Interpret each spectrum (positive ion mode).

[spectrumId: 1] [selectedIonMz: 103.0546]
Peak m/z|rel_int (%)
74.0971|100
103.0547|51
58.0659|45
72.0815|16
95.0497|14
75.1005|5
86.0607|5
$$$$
Formula: undetermined. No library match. RT 5.0 min. Collision energy 35.

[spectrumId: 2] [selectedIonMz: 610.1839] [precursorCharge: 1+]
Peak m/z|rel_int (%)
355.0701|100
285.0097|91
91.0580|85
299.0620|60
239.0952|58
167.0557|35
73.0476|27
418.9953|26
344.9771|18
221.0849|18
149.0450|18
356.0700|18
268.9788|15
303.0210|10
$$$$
Reads as siloxane background ion. (p = 0.95). RT 5.0 min. Collision energy 35.

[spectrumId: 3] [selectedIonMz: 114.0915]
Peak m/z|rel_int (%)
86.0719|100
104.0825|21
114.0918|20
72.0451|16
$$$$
C6H12NO+; most likely C6H11NO as [M+H]+. No structure assigned. The spectrum may be mixed. RT 5.0 min. Collision energy 35.

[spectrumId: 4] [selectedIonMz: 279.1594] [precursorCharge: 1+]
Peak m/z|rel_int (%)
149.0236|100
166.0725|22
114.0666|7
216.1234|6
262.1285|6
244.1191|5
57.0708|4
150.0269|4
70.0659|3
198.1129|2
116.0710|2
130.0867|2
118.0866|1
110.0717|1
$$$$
C16H23O4+; most likely C16H22O4 as [M+H]+. No structure assigned. Likely class: Benzene and substituted derivatives. (p = 0.88). RT 5.1 min. Collision energy 35.
Fragment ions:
57.0708 C4H9+
149.0236 C8H5O3+ (C8H18O lost)
Chance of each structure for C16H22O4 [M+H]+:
Dibutyl phthalate, CCCCOC(=O)c1ccccc1C(=O)OCCCC: 0.43
Diisobutyl phthalate, CC(C)COC(=O)c1ccccc1C(=O)OCC(C)C: 0.10
MEHP, CCCCC(CC)COC(=O)c1ccccc1C(=O)O: 0.04
Octyl hydrogen phthalate, CCCCCCCCOC(=O)c1ccccc1C(=O)O: 0.04
something else: 0.39

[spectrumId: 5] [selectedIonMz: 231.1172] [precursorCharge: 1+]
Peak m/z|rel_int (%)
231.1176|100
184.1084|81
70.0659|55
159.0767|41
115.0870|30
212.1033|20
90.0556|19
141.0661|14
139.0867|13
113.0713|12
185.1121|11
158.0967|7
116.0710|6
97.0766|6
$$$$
Ion formula C9H16N3O4+; adduct and structure open. What was isolated is the M+1 isotope of that ion. (p = 0.97). RT 5.1 min. Collision energy 35.

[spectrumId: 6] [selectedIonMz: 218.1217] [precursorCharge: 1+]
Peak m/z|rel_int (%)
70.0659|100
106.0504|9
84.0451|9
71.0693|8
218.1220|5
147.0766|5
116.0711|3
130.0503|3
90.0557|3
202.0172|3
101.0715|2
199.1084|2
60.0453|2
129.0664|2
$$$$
Tentatively prolylthreonine, CC(O)C(NC(=O)C1CCCN1)C(=O)O or a related isomer (C9H16N2O4, [M+H]+). Likely class: Carboxylic acids and derivatives. What was isolated is the M+1 isotope of that ion. (p = 0.62) The spectrum may be mixed. RT 5.1 min. Collision energy 35.

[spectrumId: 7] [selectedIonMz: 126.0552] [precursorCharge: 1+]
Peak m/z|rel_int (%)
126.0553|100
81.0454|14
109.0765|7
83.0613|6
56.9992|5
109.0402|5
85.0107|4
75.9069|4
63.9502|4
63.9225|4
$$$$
Ion formula probably C6H8NO2+. RT 5.2 min. Collision energy 35.

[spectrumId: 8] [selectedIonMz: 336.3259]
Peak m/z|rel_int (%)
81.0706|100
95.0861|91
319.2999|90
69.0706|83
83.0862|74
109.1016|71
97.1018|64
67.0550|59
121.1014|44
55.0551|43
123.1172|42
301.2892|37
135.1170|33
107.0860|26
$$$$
Tentatively the lipid FA 22:2 amide (C22H41NO, [M+H]+). (p = 0.91). RT 5.2 min. Collision energy 35.
Fragment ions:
55.0551 C4H7+
67.0550 C5H7+
69.0706 C5H9+
81.0706 C6H9+
83.0862 C6H11+
95.0861 C7H11+
97.1018 C7H13+
107.0860 C8H11+
109.1016 C8H13+
121.1014 C9H13+
123.1172 C9H15+
135.1170 C10H15+
301.2892 C22H37+ (H2O + NH3 lost)
319.2999 C22H39O+ (NH3 lost)

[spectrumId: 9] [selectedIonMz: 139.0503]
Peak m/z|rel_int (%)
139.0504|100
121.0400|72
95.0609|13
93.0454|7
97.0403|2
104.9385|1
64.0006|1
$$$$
[M+H]+ of C6H6N2O2; probably Urocanic acid, O=C(O)C=Cc1cnc[nH]1 or a near isomer. Likely class: Azoles. (p = 0.75). RT 5.2 min. Collision energy 35.
Fragment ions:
93.0454 C5H5N2+ (CH2O2 lost)
95.0609 C5H7N2+ (CO2 lost)
121.0400 C6H5N2O+ (H2O lost)
139.0504 C6H7N2O2+ precursor
Chance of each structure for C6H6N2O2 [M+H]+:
Urocanic acid, O=C(O)C=Cc1cnc[nH]1: 0.40
something else: 0.60

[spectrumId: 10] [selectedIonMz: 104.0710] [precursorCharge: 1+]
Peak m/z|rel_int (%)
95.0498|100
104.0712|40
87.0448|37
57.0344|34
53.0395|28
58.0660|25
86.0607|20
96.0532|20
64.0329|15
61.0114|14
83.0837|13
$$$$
C4H10NO2+; most likely C4H9NO2 as [M+H]+. No structure assigned. RT 5.3 min. Collision energy 35.

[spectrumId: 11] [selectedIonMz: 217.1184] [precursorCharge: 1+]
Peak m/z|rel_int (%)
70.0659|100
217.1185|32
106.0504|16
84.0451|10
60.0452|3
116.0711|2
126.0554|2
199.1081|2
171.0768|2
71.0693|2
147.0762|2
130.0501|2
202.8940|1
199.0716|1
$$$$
Tentatively prolylthreonine, CC(O)C(NC(=O)C1CCCN1)C(=O)O or a related isomer (C9H16N2O4, [M+H]+). Likely class: Carboxylic acids and derivatives. (p = 0.68). RT 5.3 min. Collision energy 35.
Fragment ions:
70.0659 C4H8N+ (C5H9NO4 lost)
84.0451 C4H6NO+ (C5H11NO3 lost)
106.0504 C3H8NO3+ (C6H9NO lost)
217.1185 C9H17N2O4+ precursor
Chance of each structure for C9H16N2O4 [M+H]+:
prolylthreonine, CC(O)C(NC(=O)C1CCCN1)C(=O)O: 0.68
CC(CO)(NC(=O)C1CCCN1)C(=O)O: 0.03
something else: 0.29

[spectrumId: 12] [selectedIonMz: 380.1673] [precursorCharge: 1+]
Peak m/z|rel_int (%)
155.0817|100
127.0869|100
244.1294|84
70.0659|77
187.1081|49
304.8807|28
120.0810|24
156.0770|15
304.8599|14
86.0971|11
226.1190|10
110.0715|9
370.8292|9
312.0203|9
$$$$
By mass alone: 156.0770 C6H10N3O2+, 155.0817 C7H11N2O2+, 127.0869 C6H11N2O+, 120.0810 C8H10N+, 110.0715 C5H8N3+, 86.0971 C5H12N+, 70.0659 C4H8N+. Often a marker: 120.0810 (phenylalanine immonium), 70.0659 (proline immonium); isomers are possible. Candidate ion formulas, none certain: C15H30N3O4S2+ (67% of fragment height). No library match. RT 5.5 min. Collision energy 35.

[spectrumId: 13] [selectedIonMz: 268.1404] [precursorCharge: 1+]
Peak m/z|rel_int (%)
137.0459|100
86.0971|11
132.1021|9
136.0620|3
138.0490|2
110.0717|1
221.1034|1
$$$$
C11H18N5O3+; most likely C11H17N5O3 as [M+H]+. No structure assigned. Likely class: Carboxylic acids and derivatives. A better scan would help confirm this. (p = 0.84). RT 5.5 min. Collision energy 35.
Fragment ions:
86.0971 C5H12N+ (C6H6N4O3 lost)
132.1021 C6H14NO2+ (C5H4N4O lost)
137.0459 C5H5N4O+ (C6H13NO2 lost)

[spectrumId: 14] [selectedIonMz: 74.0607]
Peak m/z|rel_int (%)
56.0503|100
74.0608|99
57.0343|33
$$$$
Ion formula probably C3H8NO+. (p = 0.89). RT 5.6 min. Collision energy 35.
Fragment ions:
56.0503 C3H6N+ (H2O lost)
57.0343 C3H5O+ (NH3 lost)
74.0608 C3H8NO+ precursor
Chance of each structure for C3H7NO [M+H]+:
2-aminoprop-2-en-1-ol, C=C(N)CO: 0.15
N-Methylacetamide, CNC(C)=O: 0.11
Propanamide, CCC(N)=O: 0.09
3-aminoprop-2-en-1-ol, NC=CCO: 0.08
Aminoacetone, CC(=O)CN: 0.07
something else: 0.50

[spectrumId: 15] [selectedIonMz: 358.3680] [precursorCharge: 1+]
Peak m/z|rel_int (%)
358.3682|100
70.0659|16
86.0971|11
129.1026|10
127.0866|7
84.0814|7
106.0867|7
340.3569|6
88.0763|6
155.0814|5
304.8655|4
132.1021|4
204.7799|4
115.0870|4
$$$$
Ion formula probably C22H48NO2+. RT 5.6 min. Collision energy 35.

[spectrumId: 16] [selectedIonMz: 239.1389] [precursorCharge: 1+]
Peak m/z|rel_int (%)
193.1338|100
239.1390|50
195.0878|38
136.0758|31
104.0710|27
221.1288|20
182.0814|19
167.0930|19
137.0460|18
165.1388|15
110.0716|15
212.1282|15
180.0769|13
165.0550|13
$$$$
[M+H]+ of C12H18N2O3; best candidate, uncertain: NCCCNC(Cc1ccc(O)cc1)C(=O)O. (p = 0.61). RT 5.6 min. Collision energy 35.
Fragment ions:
104.0710 C4H10NO2+ (C8H9NO lost)
136.0758 C8H10NO+ (C4H9NO2 lost)
165.0550 C9H9O3+ (C3H10N2 lost)
165.1388 C10H17N2+ (C2H2O3 lost)
182.0814 C9H12NO3+ (C3H7N lost)
193.1338 C11H17N2O+ (CH2O2 lost)
212.1282 C11H18NO3+ (HCN lost)
221.1288 C12H17N2O2+ (H2O lost)
239.1390 C12H19N2O3+ precursor
Chance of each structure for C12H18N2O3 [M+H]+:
NCCCNC(Cc1ccc(O)cc1)C(=O)O: 0.61
something else: 0.39

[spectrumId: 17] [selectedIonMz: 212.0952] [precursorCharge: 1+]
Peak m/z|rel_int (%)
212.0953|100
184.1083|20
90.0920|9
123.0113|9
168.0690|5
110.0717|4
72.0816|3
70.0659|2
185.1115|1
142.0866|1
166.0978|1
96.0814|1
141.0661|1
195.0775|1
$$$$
By mass alone: 110.0717 C5H8N3+, 90.0920 C4H12NO+, 72.0816 C4H10N+, 70.0659 C4H8N+. Often a marker: 110.0717 (histidine immonium); isomers are possible. Formula: undetermined. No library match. RT 5.6 min. Collision energy 35.

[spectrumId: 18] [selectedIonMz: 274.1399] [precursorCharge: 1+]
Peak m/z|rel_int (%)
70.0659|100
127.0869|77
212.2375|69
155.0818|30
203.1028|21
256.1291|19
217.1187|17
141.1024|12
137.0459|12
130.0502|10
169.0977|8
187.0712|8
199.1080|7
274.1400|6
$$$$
Tentatively Gly-Pro-Thr, CC(O)C(NC(=O)C1CCCN1C(=O)CN)C(=O)O or a related isomer (C11H19N3O5, [M+H]+). Likely class: Polypeptides. (p = 0.50). RT 5.6 min. Collision energy 35.
Fragment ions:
70.0659 C4H8N+
127.0869 C6H11N2O+ (C5H9NO4 lost)
130.0502 C5H8NO3+ (C6H12N2O2 lost)
137.0459 C4H9O5+ (C7H11N3 lost)
141.1024 C7H13N2O+ (C4H7NO4 lost)
155.0818 C7H11N2O2+ (C4H9NO3 lost)
169.0977 C8H13N2O2+ (C3H7NO3 lost)
187.0712 C7H11N2O4+ (C4H9NO lost)
199.1080 C9H15N2O3+ (C2H5NO2 lost)
203.1028 C8H15N2O4+ (C3H5NO lost)
217.1187 C9H17N2O4+ (C2H3NO lost)
274.1400 C11H20N3O5+ precursor
Chance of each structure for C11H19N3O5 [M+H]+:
Gly-Pro-Thr, CC(O)C(NC(=O)C1CCCN1C(=O)CN)C(=O)O: 0.38
something else: 0.62

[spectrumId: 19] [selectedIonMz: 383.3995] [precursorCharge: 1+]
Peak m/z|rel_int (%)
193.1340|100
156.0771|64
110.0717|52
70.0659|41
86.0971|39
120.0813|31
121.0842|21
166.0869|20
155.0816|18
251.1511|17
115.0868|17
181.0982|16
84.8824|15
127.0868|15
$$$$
By mass alone: 156.0771 C6H10N3O2+, 127.0868 C6H11N2O+, 120.0813 C8H10N+, 115.0868 C5H11N2O+, 110.0717 C5H8N3+, 86.0971 C5H12N+, 70.0659 C4H8N+. Often a marker: 120.0813 (phenylalanine immonium), 110.0717 (histidine immonium), 86.0971 (leucine or isoleucine immonium); isomers are possible. Formula: undetermined. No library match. RT 5.6 min. Collision energy 35.

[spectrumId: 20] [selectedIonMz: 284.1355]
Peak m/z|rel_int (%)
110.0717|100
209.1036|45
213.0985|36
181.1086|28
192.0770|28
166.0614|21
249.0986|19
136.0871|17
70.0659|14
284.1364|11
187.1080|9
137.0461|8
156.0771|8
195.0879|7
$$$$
Tentatively CC(N)C(=O)NC(Cc1cnc[nH]1)C(=O)NCC(=O)O or a related isomer (C11H17N5O4, [M+H]+). Likely class: Polypeptides. (p = 0.63). RT 5.7 min. Collision energy 35.
Fragment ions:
70.0659 C4H8N+
110.0717 C5H8N3+ (C6H10N2O4 lost)
136.0871 C7H10N3+ (C4H8N2O4 lost)
137.0461 C5H5N4O+ (C6H13NO3 lost)
156.0771 C6H10N3O2+ (C5H8N2O2 lost)
166.0614 C7H8N3O2+ (C4H10N2O2 lost)
181.1086 C8H13N4O+ (C3H5NO3 lost)
187.1080 C8H15N2O3+ (C3H3N3O lost)
192.0770 C9H10N3O2+ (C2H8N2O2 lost)
195.0879 C8H11N4O2+ (C3H7NO2 lost)
209.1036 C9H13N4O2+ (C2H5NO2 lost)
213.0985 C8H13N4O3+ (C3H5NO lost)
249.0986 C11H13N4O3+ (H2O + NH3 lost)
284.1364 C11H18N5O4+ precursor
Chance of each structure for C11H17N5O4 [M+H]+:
CC(N)C(=O)NC(Cc1cnc[nH]1)C(=O)NCC(=O)O: 0.63
something else: 0.37

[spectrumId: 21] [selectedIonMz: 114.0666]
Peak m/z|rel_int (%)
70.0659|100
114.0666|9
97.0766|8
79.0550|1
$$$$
Ion formula probably C4H8N3O+. RT 5.7 min. Collision energy 35.

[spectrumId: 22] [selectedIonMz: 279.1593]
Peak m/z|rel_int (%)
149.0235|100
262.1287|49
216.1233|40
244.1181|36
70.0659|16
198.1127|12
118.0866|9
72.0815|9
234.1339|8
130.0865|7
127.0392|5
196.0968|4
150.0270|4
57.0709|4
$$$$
By mass alone: 149.0235 C8H5O3+, 130.0865 C6H12NO2+, 127.0392 C6H7O3+, 118.0866 C5H12NO2+, 72.0815 C4H10N+, 70.0659 C4H8N+. Often a marker: 149.0235 (phthalate), 70.0659 (proline immonium); isomers are possible. Formula: undetermined. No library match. RT 5.7 min. Collision energy 35.

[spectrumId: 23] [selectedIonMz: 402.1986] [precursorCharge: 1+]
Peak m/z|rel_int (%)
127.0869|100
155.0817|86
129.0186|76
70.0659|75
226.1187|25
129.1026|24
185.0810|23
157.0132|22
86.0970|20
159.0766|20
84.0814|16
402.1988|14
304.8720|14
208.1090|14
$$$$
C16H28N5O7+; most likely C16H27N5O7 as [M+H]+. No structure assigned. Likely class: Polypeptides. (p = 0.81). RT 5.7 min. Collision energy 35.
Fragment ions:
70.0659 C4H8N+
84.0814 C5H10N+
86.0970 C5H12N+
127.0869 C6H11N2O+
129.0186 C5H5O4+
129.1026 C6H13N2O+
155.0817 C7H11N2O2+
157.0132 C6H5O5+
159.0766 C6H11N2O3+
185.0810 C9H13O4+
208.1090 C10H14N3O2+ (C6H14N2O5 lost)
226.1187 C10H16N3O3+ (C6H12N2O4 lost)
402.1988 C16H28N5O7+ precursor

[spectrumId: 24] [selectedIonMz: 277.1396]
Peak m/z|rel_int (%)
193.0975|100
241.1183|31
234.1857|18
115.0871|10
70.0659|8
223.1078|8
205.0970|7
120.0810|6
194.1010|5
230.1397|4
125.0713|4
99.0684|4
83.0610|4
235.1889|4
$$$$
C11H21N2O6+; most likely C11H20N2O6 as [M+H]+. No structure assigned. (p = 0.76). RT 5.7 min. Collision energy 35.
Fragment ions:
70.0659 C4H8N+
115.0871 C5H11N2O+ (C6H10O5 lost)
120.0810 C8H10N+ (C3H11NO6 lost)
125.0713 C6H9N2O+ (C5H12O5 lost)
193.0975 C10H13N2O2+ (CH8O4 lost)
205.0970 C11H13N2O2+ (H8O4 lost)
223.1078 C11H15N2O3+ (3 H2O lost)
241.1183 C11H17N2O4+ (2 H2O lost)
Chance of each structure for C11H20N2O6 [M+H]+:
O=C(NC1C(O)OC(CO)C(O)C1O)C1CCCN1: 0.10
O=C1NCCCC1NCC(=O)C(O)C(O)C(O)CO (in silico): 0.04
something else: 0.86

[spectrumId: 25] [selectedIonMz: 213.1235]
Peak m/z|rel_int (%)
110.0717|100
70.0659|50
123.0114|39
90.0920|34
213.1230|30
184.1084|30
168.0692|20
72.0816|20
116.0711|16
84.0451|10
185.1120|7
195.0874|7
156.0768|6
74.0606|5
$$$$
C10H17N2O3+; most likely C10H16N2O3 as [M+H]+. No structure assigned. The spectrum may be mixed. RT 5.7 min. Collision energy 35.

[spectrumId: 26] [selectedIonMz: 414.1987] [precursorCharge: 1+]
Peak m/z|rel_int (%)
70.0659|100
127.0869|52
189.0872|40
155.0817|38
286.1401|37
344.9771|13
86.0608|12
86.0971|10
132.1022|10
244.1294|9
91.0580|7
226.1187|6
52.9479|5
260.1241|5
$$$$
C17H28N5O7+; most likely C17H27N5O7 as [M+H]+. No structure assigned. Likely class: Polypeptides. A better scan would help confirm this. (p = 0.90). RT 5.7 min. Collision energy 35.
Fragment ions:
70.0659 C4H8N+
86.0608 C4H8NO+
86.0971 C5H12N+
127.0869 C6H11N2O+
132.1022 C6H14NO2+
155.0817 C7H11N2O2+
189.0872 C7H13N2O4+
226.1187 C10H16N3O3+ (C7H12N2O4 lost)
244.1294 C10H18N3O4+ (C7H10N2O3 lost)
286.1401 C12H20N3O5+ (C5H8N2O2 lost)
Chance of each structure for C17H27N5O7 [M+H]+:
CC(NC(=O)CNC(=O)C1CC(O)CN1C(=O)C1CCCN1C(=O)CN)C(=O)O (in silico): 0.11
something else: 0.89

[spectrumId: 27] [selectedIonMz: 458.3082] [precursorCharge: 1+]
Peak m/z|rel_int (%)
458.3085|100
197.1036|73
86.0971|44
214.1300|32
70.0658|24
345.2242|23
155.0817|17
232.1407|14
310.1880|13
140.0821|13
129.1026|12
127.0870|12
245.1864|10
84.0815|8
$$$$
C20H40N7O5+; most likely C20H39N7O5 as [M+H]+. No structure assigned. (p = 0.84). RT 5.7 min. Collision energy 35.
Fragment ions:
70.0658 C4H8N+
84.0815 C5H10N+
86.0971 C5H12N+
127.0870 C6H11N2O+
129.1026 C6H13N2O+
140.0821 C6H10N3O+
155.0817 C7H11N2O2+
197.1036 C8H13N4O2+
214.1300 C8H16N5O2+
232.1407 C8H18N5O3+
245.1864 C12H25N2O3+
310.1880 C14H24N5O3+ (C6H16N2O2 lost)
458.3085 C20H40N7O5+ precursor

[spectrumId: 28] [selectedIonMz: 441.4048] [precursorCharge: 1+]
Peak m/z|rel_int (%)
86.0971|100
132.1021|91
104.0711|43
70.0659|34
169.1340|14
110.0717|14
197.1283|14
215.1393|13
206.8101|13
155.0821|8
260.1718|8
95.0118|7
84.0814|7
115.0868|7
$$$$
C26H53N2O3+; most likely C26H49NO3 as [M+NH4]+. No structure assigned. (p = 0.79). RT 5.8 min. Collision energy 35.
Fragment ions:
70.0659 C4H8N+
84.0814 C5H10N+
86.0971 C5H12N+
104.0711 C4H10NO2+
115.0868 C5H11N2O+
132.1021 C6H14NO2+
155.0821 C7H11N2O2+
169.1340 C9H17N2O+
197.1283 C10H17N2O2+
215.1393 C10H19N2O3+

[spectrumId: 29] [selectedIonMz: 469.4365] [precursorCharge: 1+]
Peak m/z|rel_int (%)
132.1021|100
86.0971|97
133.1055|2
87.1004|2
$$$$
Ion formula probably C28H57N2O3+. Likely class: Carboxylic acids and derivatives. (p = 0.87). RT 5.8 min. Collision energy 35.
Fragment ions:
86.0971 C5H12N+
132.1021 C6H14NO2+

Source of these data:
Source: Bacteroides thetaiotaomicron
MS platform: Thermo Q-Exactive HF
Preparation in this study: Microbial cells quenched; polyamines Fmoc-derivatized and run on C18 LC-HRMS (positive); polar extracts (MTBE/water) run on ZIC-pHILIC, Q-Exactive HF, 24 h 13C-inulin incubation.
Strain: ATCC 29148
Treatment: 13C-labelled inulin tracer
Material: microbial cells
Method: HILIC-HRMS
Time: 24 h
Title: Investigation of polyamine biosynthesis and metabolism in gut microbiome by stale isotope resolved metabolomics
